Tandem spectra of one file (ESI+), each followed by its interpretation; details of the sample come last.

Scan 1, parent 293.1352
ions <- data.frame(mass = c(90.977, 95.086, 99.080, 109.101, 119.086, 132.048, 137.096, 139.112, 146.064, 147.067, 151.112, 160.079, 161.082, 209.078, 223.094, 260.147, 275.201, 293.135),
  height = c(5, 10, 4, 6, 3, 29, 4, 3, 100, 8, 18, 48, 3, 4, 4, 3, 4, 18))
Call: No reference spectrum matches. Formula candidates: C12H25N2O2S2+, score 0.85. If right, neutral C12H24N2O2S2, [M+H]+. Assuming C12H25N2O2S2+: peaks explained: 160.079 C7H14NOS+, 151.112 C10H15O+, 146.064 C6H12NOS+, 132.048 C5H10NOS+, 109.101 C8H13+, 95.086 C7H11+. Retention 3.3 min.

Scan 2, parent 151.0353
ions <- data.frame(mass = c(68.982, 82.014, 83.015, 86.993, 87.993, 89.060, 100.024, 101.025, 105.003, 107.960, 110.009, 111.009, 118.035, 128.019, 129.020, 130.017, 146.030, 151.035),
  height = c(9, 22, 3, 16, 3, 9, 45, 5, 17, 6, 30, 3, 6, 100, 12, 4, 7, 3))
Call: Reads as magnesium adduct ion (MgC5H7N2O2+). Retention 3.4 min.

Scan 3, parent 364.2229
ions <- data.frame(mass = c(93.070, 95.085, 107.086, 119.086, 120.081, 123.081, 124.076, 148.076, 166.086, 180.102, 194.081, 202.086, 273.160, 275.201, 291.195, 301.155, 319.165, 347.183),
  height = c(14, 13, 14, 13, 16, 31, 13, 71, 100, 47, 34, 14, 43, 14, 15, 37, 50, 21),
  ann = c("C7H9+", "C7H11+", "C8H11+", "C9H11+", "C8H10N+", "C8H11O+", "C7H10NO+", "C9H10NO+", "C9H12NO2+", "C10H14NO2+", "C10H12NO3+", "C12H12NO2+", "C16H21N2O2+", "C18H27O2+", "C18H27O3+", "C17H21N2O3+", "C17H23N2O4+", NA))
Call: Best ion formula, uncertain: C19H30N3O4+. Retention 3.3 min.

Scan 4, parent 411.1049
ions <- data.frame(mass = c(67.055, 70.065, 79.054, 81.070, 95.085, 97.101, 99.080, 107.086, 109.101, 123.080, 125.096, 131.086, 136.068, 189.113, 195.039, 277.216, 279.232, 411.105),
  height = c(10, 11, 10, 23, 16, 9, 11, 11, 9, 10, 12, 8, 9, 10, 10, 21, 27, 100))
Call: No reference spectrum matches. No formula scored well. Low-mass fragments fit 131.086 C10H11+, 125.096 C8H13O+, 123.080 C8H11O+, 109.101 C8H13+, 107.086 C8H11+, 99.080 C6H11O+, 97.101 C7H13+, 95.085 C7H11+, 81.070 C6H9+, 79.054 C6H7+, 70.065 C4H8N+, 67.055 C5H7+. Often a marker: 70.065 (proline immonium); isomers are possible. Retention 3.5 min.

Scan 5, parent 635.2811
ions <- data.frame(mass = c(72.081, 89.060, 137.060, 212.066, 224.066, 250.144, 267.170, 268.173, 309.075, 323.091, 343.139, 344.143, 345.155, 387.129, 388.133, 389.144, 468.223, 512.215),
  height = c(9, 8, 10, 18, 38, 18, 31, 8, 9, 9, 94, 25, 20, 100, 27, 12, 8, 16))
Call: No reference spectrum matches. No formula scored well. Low-mass fragments fit 137.060 C8H9O2+, 89.060 C4H9O2+, 72.081 C4H10N+. Retention 3.4 min.

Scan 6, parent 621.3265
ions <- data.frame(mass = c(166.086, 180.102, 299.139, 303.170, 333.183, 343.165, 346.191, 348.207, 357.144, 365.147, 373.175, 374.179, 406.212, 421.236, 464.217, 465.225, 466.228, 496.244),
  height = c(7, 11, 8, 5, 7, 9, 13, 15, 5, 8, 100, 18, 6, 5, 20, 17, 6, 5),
  ann = c("C9H12NO2+", "C10H14NO2+", "C17H19N2O3+", "C17H23N2O3+", NA, "C19H23N2O4+", "C22H24N3O+", "C22H26N3O+", "C19H21N2O5+", NA, "C20H25N2O5+", NA, "C24H28N3O3+", NA, "C26H30N3O5+", "C26H31N3O5+•", NA, "C27H34N3O6+"))
Call: Best ion formula, uncertain: C34H45N4O7+. Retention 3.4 min.

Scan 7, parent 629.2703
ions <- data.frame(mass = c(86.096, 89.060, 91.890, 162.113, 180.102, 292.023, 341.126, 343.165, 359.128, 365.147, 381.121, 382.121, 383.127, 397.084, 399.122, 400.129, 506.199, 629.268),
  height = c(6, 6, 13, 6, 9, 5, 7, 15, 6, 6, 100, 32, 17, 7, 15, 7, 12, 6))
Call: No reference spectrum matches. No formula scored well. Low-mass fragments fit 162.113 C7H16NO3+, 89.060 C4H9O2+, 86.096 C5H12N+. Retention 3.4 min.

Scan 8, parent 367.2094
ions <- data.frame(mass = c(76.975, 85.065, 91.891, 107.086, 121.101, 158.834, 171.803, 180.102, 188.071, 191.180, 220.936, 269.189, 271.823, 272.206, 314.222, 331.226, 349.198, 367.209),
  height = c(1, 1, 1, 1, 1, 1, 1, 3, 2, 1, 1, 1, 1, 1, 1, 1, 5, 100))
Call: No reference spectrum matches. No formula scored well. Mass differences fit H2O to 349.198. Low-mass fragments fit 121.101 C9H13+, 107.086 C8H11+, 85.065 C5H9O+. Retention 3.3 min.

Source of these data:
Source: Homo sapiens
Instrument: Q Exactive
Study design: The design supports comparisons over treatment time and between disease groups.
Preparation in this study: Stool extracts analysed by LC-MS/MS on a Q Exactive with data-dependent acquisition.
Sample: time: week 15; clinical group: ulcerative colitis; material: feces
Project: Untargeted Metabolomics Samples UCSD
